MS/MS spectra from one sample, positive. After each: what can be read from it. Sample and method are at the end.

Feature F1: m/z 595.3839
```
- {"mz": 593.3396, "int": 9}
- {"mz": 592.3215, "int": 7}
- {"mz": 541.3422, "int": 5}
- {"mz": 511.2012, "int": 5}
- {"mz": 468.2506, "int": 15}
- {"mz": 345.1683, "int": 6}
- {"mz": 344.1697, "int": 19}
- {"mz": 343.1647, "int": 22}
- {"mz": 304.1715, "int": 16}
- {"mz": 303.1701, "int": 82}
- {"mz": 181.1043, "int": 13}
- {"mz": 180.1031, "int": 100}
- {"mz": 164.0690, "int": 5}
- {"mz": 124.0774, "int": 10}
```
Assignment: Tentative composition C33H55O9+. This scan alone may not settle the call. Much of the strong signal is not assigned to this ion. Retention time: 290 s.

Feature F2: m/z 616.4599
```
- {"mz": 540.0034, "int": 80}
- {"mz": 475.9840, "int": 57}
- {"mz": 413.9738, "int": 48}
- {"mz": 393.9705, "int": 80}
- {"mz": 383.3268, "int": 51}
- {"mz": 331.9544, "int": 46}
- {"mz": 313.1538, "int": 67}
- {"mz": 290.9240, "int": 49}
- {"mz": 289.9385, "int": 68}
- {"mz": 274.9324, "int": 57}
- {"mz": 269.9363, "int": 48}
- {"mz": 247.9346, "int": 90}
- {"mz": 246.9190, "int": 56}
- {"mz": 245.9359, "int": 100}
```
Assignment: Tentative composition C30H66NO11+. This scan alone may not settle the call. Much of the strong signal is not assigned to this ion. Retention time: 290 s.

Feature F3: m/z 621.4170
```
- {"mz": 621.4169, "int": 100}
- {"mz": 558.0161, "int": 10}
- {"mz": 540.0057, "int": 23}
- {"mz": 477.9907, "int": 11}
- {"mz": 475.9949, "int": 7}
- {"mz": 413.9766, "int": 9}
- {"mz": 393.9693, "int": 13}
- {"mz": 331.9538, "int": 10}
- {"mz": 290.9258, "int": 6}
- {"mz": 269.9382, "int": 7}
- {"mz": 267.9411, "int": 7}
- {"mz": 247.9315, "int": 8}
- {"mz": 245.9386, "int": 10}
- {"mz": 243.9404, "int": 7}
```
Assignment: Tentative composition C30H62NaO11+. Another ion of the same compound would help confirm this. Retention time: 291 s.

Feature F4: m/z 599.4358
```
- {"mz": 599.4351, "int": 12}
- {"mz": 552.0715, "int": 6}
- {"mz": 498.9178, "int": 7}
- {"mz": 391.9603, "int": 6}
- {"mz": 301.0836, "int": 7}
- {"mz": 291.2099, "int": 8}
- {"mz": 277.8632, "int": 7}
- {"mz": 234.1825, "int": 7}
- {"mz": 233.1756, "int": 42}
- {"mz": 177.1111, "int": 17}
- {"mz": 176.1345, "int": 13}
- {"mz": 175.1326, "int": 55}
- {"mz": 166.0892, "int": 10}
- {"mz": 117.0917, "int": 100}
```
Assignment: [M+H]+ of C30H62O11, probably PPG (10), CC(O)COC(C)COC(C)COC(C)COC(C)COC(C)COC(C)COC(C)COC(C)COC(C)CO. Likely class: Organooxygen compounds. Retention time: 292 s.
Peak formulas, by exact mass: 117.0917: C6H13O2+ | 175.1326: C9H19O3+ | 177.1111: C8H17O4+ | 233.1756: C12H25O4+ | 291.2099: C22H27+ | 599.4351: C30H63O11+ precursor
Chance of each structure for C30H62O11 [M+H]+: PPG (10), CC(O)COC(C)COC(C)COC(C)COC(C)COC(C)COC(C)COC(C)COC(C)COC(C)CO: 0.74 | other: 0.26

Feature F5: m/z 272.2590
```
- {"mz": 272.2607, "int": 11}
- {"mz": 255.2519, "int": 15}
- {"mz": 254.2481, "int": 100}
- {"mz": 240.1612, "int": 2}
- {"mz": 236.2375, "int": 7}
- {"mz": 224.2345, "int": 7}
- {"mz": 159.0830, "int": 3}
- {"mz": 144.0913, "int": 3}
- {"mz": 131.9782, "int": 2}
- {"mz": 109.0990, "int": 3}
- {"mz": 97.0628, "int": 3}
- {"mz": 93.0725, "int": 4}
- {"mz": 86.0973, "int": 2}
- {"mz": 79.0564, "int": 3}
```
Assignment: Likely formula C16H33NO2 ([M+H]+, ion C16H34NO2+). This scan alone may not settle the call. Retention time: 293 s.
Peak formulas, by exact mass: 236.2375: C16H30N+ (2 H2O lost) | 254.2481: C16H32NO+ (H2O lost) | 272.2607: C16H34NO2+ precursor

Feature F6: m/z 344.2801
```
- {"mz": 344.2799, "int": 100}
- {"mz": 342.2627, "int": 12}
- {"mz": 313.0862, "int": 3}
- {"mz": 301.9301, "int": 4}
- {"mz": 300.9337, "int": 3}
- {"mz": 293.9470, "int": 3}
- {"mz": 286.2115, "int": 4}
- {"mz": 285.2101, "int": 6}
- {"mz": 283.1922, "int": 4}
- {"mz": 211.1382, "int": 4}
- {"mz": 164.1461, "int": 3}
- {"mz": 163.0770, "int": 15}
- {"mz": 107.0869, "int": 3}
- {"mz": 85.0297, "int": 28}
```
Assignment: Tentative composition C19H38NO4+. Likely class: Fatty Acyls. Retention time: 297 s.
Peak formulas, by exact mass: 85.0297: C4H5O2+ | 107.0869: C8H11+ | 163.0770: C10H11O2+ (C9H27NO2 lost) | 285.2101: C16H29O4+ (C3H9N lost) | 344.2799: C19H38NO4+ precursor

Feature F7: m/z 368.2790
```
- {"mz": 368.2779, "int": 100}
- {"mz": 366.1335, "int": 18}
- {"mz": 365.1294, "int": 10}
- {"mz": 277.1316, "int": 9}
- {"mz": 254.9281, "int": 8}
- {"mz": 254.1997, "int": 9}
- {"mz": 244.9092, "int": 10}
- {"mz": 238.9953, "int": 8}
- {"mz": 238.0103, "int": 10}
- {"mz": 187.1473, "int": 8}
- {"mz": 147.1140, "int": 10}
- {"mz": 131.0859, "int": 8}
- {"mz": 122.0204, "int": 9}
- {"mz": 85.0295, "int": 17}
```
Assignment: Ion formula C21H38NO4+; adduct and structure open. This scan alone may not settle the call. Retention time: 297 s.

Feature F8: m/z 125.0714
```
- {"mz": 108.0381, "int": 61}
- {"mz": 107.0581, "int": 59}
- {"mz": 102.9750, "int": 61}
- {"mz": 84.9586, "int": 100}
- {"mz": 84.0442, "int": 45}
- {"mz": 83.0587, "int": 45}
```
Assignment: Tentative composition C6H9N2O+. This scan alone may not settle the call. Retention time: 298 s.

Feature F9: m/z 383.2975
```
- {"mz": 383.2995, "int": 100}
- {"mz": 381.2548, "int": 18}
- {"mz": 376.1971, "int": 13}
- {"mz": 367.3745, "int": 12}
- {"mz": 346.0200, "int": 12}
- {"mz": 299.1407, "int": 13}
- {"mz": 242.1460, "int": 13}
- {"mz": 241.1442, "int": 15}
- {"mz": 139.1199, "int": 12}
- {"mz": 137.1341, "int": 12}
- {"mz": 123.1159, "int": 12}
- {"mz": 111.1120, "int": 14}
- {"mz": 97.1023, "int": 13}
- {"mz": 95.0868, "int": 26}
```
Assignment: Tentative composition C26H39O2+. Retention time: 299 s.

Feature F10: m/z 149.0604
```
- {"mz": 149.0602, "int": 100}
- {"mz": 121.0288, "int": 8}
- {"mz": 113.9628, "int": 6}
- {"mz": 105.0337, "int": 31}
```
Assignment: Likely formula C9H8O2 ([M+H]+, ion C9H9O2+). Retention time: 301 s.
Peak formulas, by exact mass: 105.0337: C7H5O+ (C2H4O lost) | 121.0288: C7H5O2+ (C2H4 lost) | 149.0602: C9H9O2+ precursor
Chance of each structure for C9H8O2 [M+H]+: Vinyl benzoate, C=COC(=O)c1ccccc1: 0.30 | 2,3-dihydrocyclohepta[b][1,4]dioxine, C1=CC=CC2=C(C=1)OCCO2: 0.04 | other: 0.66

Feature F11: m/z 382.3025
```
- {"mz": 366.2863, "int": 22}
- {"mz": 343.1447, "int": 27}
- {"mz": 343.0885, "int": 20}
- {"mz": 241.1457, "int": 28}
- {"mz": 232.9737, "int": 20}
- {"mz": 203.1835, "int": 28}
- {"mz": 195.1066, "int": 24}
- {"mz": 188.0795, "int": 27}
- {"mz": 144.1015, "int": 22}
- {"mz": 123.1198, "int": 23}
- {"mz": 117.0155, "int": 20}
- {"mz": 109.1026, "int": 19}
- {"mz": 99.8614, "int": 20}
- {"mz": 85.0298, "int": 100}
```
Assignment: Fragments with one fitting formula: 109.1026 C8H13+, 85.0298 C4H5O2+. No formula scored well. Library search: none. Retention time: 302 s.

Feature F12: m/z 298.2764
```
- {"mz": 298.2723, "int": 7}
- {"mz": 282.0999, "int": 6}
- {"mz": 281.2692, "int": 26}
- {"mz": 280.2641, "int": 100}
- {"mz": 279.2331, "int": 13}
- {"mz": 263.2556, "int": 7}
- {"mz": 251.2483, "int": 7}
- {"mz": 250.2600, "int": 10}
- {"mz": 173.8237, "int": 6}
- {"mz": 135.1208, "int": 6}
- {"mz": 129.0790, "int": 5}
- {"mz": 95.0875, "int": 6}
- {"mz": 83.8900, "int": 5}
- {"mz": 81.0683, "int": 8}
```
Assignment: Likely formula C18H35NO2 ([M+H]+, ion C18H36NO2+). Retention time: 305 s.
Peak formulas, by exact mass: 81.0683: C6H9+ | 95.0875: C7H11+ | 280.2641: C18H34NO+ (H2O lost) | 298.2723: C18H36NO2+ precursor

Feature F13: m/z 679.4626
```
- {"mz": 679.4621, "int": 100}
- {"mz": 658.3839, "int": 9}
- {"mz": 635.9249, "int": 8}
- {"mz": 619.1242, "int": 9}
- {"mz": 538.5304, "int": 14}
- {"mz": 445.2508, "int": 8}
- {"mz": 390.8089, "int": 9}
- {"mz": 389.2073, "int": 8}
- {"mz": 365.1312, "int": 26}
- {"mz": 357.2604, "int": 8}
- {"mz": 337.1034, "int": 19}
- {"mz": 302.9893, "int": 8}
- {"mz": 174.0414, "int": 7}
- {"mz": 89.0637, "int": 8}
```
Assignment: Tentative composition C33H68NaO12+. Another ion of the same compound would help confirm this. Retention time: 306 s.

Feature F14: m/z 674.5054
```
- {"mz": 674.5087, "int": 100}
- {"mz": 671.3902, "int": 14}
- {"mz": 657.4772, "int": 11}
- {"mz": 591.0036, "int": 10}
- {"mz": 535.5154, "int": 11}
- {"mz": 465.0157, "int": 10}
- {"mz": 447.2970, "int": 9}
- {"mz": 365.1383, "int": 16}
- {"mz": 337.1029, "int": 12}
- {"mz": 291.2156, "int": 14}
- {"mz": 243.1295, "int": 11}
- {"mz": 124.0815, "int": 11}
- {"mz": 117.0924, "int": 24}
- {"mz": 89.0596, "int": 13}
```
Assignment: Tentative composition C33H72NO12+. This scan alone may not settle the call. Retention time: 307 s.

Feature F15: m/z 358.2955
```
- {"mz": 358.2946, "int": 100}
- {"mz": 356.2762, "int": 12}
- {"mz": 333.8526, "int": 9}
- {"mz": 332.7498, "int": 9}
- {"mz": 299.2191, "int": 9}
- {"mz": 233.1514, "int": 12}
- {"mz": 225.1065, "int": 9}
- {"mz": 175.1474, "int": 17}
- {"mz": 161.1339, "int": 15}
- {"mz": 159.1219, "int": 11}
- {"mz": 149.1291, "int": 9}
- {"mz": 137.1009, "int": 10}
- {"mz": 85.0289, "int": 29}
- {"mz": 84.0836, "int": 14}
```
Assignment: Tentative composition C20H40NO4+. This scan alone may not settle the call. Retention time: 309 s.

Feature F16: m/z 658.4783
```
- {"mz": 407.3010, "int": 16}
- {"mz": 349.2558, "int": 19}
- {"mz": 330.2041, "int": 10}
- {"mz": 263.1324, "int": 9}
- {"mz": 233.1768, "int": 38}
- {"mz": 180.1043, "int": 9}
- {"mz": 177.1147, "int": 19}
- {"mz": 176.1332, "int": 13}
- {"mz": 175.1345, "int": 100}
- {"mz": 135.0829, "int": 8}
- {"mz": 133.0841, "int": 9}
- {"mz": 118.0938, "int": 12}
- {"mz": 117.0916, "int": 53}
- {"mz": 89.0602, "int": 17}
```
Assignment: Fragments with one fitting formula: 89.0602 C4H9O2+. Often a marker: 89.0602 (polyethylene glycol unit); isomers are possible. No formula scored well. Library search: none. Retention time: 309 s.

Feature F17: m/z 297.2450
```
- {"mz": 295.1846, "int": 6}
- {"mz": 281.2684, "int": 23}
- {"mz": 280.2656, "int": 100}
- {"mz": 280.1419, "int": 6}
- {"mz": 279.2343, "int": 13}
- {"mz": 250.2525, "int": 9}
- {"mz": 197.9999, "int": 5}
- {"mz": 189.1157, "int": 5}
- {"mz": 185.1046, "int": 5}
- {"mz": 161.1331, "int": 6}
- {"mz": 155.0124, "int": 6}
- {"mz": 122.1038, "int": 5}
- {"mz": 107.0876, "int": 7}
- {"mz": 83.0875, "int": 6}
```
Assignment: Ion formula C18H33O3+; adduct and structure open. This scan alone may not settle the call. Much of the strong signal is not assigned to this ion. Retention time: 309 s.

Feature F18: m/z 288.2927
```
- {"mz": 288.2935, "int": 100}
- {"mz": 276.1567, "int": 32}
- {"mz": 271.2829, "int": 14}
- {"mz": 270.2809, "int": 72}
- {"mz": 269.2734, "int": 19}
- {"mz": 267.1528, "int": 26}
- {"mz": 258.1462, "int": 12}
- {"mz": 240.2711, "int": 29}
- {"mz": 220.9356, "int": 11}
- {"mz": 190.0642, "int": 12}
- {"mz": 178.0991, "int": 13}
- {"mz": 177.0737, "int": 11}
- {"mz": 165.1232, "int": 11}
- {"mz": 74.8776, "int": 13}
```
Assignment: Tentative composition C17H38NO2+. Retention time: 313 s.

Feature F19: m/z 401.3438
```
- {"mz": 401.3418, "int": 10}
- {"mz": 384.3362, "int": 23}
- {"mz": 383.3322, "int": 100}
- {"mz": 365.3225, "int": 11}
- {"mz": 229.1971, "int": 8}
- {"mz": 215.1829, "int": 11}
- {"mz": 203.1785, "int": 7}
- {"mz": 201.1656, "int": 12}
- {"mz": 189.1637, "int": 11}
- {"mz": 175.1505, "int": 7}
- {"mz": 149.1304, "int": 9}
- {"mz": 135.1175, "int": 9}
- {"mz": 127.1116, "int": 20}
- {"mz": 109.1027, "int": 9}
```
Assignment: Tentatively 24-oxocholesterol (LMST01010133), CC(C)C(=O)CCC(C)C1CCC2C3CC=C4CC(O)CCC4(C)C3CCC12C or a related isomer (C27H44O2, [M+H]+). Likely class: Steroids and steroid derivatives. Retention time: 316 s.
Peak formulas, by exact mass: 109.1027: C8H13+ | 127.1116: C8H15O+ | 135.1175: C10H15+ | 175.1505: C13H19+ | 189.1637: C14H21+ | 201.1656: C15H21+ | 203.1785: C15H23+ (C12H22O2 lost) | 229.1971: C17H25+ (C10H20O2 lost) | 365.3225: C27H41+ (2 H2O lost) | 383.3322: C27H43O+ (H2O lost) | 401.3418: C27H45O2+ precursor
Chance of each structure for C27H44O2 [M+H]+: 24-oxocholesterol (LMST01010133), CC(C)C(=O)CCC(C)C1CCC2C3CC=C4CC(O)CCC4(C)C3CCC12C: 0.26 | other: 0.74

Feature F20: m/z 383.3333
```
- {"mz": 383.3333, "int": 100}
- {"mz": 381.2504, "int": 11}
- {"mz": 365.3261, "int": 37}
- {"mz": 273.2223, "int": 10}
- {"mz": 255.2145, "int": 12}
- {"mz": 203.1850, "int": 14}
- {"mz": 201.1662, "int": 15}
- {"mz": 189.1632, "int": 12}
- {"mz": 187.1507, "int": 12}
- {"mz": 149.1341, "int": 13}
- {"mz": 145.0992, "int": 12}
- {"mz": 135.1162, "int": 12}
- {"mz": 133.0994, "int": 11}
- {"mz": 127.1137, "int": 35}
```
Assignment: Ion formula C27H43O+; adduct and structure open. Likely class: Steroids and steroid derivatives. Retention time: 317 s.
Peak formulas, by exact mass: 127.1137: C8H15O+ | 135.1162: C10H15+ | 149.1341: C11H17+ | 187.1507: C14H19+ (C13H24O lost) | 189.1632: C14H21+ (C13H22O lost) | 201.1662: C15H21+ (C12H22O lost) | 255.2145: C19H27+ (C8H16O lost) | 273.2223: C19H29O+ (C8H14 lost) | 383.3333: C27H43O+ precursor

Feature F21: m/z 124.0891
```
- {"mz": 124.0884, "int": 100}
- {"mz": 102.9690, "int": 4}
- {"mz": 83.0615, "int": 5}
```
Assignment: Tentative composition C6H10N3+. This scan alone may not settle the call. Retention time: 320 s.
Peak formulas, by exact mass: 83.0615: C4H7N2+ (C2H3N lost) | 124.0884: C6H10N3+ precursor

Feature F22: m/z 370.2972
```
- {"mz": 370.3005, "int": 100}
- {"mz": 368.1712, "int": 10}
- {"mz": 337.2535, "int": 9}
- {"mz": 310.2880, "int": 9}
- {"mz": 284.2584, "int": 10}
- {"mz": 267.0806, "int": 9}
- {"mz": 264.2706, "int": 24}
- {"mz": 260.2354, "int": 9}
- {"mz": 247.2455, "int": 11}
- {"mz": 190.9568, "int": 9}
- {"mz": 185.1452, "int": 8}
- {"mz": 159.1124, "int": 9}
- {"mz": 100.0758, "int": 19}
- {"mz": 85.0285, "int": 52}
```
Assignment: Tentative composition C21H40NO4+. Retention time: 321 s.

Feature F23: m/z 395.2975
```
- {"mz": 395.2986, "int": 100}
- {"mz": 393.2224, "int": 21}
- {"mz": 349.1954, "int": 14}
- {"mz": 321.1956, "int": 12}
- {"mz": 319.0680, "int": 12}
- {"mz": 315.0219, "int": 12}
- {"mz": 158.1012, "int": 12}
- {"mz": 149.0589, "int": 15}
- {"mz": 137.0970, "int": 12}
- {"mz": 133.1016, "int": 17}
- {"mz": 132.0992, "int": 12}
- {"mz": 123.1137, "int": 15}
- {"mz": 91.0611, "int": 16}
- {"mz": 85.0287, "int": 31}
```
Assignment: Tentative composition C27H39O2+. Another ion of the same compound would help confirm this. Retention time: 322 s.

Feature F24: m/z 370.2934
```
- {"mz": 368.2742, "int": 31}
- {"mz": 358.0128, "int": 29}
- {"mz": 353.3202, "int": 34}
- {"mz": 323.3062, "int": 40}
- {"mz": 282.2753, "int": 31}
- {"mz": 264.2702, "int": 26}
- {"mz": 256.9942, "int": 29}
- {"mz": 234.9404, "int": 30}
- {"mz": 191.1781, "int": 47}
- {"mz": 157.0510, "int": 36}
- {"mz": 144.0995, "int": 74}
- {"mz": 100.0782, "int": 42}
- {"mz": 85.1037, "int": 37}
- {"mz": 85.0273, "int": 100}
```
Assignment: Tentative composition C21H40NO4+. This scan alone may not settle the call. Retention time: 322 s.

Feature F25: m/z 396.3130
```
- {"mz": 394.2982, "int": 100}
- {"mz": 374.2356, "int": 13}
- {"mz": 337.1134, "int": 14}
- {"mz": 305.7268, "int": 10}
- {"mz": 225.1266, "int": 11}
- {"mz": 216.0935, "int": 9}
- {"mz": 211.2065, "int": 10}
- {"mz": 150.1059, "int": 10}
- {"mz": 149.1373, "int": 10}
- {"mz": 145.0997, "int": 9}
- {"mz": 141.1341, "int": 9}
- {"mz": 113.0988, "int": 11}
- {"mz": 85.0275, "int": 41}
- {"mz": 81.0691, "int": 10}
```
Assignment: Tentative formulas, best first: C23H42NO4+ (score 0.51, explains 48%). Assuming C23H42NO4+: peaks explained: 211.2065 C14H27O+, 85.0275 C4H5O2+, 81.0691 C6H9+. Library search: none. Retention time: 327 s.

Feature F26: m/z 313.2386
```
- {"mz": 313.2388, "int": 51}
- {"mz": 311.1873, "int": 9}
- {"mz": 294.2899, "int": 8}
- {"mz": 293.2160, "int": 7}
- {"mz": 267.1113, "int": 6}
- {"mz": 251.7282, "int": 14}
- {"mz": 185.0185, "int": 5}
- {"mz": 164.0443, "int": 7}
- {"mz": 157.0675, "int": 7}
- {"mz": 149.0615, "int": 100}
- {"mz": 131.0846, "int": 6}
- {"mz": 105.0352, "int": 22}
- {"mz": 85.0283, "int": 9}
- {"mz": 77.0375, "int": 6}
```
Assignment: Likely formula C18H32O4 ([M+H]+, ion C18H33O4+). This scan alone may not settle the call. Retention time: 328 s.
Peak formulas, by exact mass: 77.0375: C6H5+ | 85.0283: C4H5O2+ | 105.0352: C7H5O+ | 131.0846: C10H11+ (C8H22O4 lost) | 149.0615: C9H9O2+ (C9H24O2 lost) | 313.2388: C18H33O4+ precursor

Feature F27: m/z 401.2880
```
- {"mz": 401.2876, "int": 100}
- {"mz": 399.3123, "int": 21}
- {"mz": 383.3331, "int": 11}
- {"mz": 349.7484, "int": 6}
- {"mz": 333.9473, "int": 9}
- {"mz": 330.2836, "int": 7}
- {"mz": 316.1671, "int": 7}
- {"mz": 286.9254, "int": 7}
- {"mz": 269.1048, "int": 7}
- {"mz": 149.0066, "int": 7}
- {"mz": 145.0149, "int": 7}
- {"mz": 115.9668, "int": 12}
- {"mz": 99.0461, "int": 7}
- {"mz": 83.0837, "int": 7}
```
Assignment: Fragments with one fitting formula: 99.0461 C5H7O2+. No formula scored well. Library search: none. Retention time: 332 s.

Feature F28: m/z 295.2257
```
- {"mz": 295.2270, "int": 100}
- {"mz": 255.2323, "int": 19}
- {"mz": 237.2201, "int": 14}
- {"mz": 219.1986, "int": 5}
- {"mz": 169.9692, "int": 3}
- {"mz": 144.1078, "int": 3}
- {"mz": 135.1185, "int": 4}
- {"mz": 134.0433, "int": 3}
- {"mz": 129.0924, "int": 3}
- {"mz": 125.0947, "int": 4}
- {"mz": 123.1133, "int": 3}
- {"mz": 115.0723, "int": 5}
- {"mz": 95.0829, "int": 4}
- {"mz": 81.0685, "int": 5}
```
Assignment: Tentative composition C18H31O3+. This scan alone may not settle the call. Retention time: 339 s.
Peak formulas, by exact mass: 81.0685: C6H9+ | 129.0924: C7H13O2+ (C11H18O lost) | 135.1185: C10H15+ (C8H16O3 lost) | 219.1986: C12H27O3+ (C6H4 lost) | 237.2201: C16H29O+ (C2H2O2 lost) | 295.2270: C18H31O3+ precursor
Chance of each structure for C18H30O3 [M+H]+: CCC(=CCCC(C)=CC(=O)OC)CCCC1OC1(C)C: 0.06 | juvenile hormone I, CCC(=CCCC(C)=CC(=O)OC)CCC1OC1(C)CC: 0.04 | other: 0.90

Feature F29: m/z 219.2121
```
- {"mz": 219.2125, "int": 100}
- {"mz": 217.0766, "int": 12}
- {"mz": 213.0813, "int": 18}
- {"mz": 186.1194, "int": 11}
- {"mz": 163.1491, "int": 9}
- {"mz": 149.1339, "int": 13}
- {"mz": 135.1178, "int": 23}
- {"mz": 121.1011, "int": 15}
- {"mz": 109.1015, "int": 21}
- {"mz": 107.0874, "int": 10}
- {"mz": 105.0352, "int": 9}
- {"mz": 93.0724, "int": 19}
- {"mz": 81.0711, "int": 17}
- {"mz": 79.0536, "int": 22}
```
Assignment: Ion formula C16H27+; adduct and structure open. Retention time: 340 s.

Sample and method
Organism: Homo sapiens
Acquired on: impact
Clinical group: healthy
Time: day 0
Method: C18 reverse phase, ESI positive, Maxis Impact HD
Material: feces
Extract: ethanol-water (9:1)
Project: Malawi Legume Study
Accession: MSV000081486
